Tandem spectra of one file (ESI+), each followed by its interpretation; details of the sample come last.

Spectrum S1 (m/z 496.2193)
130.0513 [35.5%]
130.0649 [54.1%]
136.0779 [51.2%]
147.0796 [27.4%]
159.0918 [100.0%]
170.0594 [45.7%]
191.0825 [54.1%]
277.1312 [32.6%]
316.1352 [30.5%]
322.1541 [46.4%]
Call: Low-mass fragments fit 130.0649 C9H8N+. Possible markers: 130.0649 (indole methylene). RT 3.1 min.

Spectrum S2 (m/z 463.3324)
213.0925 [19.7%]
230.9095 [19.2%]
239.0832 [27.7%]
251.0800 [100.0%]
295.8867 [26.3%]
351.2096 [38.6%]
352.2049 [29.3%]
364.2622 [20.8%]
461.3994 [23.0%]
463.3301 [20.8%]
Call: Ion formula probably C30H43N2O2+. RT 11.7 min.

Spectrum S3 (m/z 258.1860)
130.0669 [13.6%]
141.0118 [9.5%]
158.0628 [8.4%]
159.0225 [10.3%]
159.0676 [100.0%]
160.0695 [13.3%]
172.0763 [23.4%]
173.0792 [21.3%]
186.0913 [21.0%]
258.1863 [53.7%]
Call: Ion C17H24NO+, likely [M+H]+ of C17H23NO; structure open. Class: Quinolines and derivatives. Estimated probability 0.83. RT 5.8 min.
Peak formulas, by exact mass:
  258.1863 precursor
  186.0913 C12H12NO+ (loss of C5H12)
  172.0763 C11H10NO+ (loss of C6H14)
  159.0676 C10H9NO+•

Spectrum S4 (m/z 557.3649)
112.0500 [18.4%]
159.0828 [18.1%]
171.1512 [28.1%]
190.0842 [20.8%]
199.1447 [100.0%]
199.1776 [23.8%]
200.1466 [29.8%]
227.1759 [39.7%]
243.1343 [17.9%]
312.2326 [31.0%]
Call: Ion formula probably C26H49N6O7+. Estimated probability 0.53. RT 3.6 min.
Peak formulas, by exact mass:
  227.1759 C12H23N2O2+
  199.1447 C10H19N2O2+
  112.0500 C4H6N3O+

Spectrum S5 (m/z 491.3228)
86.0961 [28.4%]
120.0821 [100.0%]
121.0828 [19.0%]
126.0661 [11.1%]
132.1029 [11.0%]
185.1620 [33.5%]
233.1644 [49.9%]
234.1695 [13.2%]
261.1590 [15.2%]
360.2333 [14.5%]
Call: Ion formula probably C26H43N4O5+. RT 4.3 min.

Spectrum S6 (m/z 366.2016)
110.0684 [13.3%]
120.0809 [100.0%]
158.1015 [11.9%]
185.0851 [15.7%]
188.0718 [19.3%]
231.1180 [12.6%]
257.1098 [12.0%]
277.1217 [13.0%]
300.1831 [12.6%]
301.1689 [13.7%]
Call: Low-mass fragments fit 120.0809 C8H10N+. Possible markers: 120.0809 (phenylalanine immonium). RT 3.1 min.

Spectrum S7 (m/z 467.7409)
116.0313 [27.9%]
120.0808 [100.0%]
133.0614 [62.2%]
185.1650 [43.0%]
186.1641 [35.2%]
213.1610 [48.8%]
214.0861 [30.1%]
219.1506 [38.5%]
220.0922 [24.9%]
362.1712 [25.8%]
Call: Low-mass fragments fit 120.0808 C8H10N+. Possible markers: 120.0808 (phenylalanine immonium). RT 3.3 min.

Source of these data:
Organism: Pseudomonas aeruginosa
MS platform: maXis
Study design: Pseudomonas aeruginosa strains were grown as cultures with or without bicarbonate, and the agar medium was sampled at positions through its depth and width (3D sectioning) for metabolomics. The design compares several strains (PAO1, PA14, and two cystic fibrosis isolates) with and without bicarbonate, along with medium controls.
Sample: strain: PACF08; treatment: no bicarbonate (control)
Dataset: Bicarbonate and Pseudomonas 3D
